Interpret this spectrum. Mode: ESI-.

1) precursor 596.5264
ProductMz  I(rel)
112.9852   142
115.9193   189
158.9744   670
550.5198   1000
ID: Ion formula C36H70NO5-; adduct and structure open. Much of the strong signal is not assigned to this ion. tR 16.3 min. Collision energy 21.5.

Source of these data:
Species: Solanum lycopersicum
Acquired on: Thermo Q Exactive Plus Orbitrap
This injection: strain: Moneymaker; material: roots; extract: isopropanol/chloroform/methanol lipid extraction; treatment: hypoxia (48 h waterlogging); method: C30 reversed phase, negative mode; chromatography: Reversed phase; Thermo Accucore C30 (150 x 2.1mm,2.6um)
Dataset: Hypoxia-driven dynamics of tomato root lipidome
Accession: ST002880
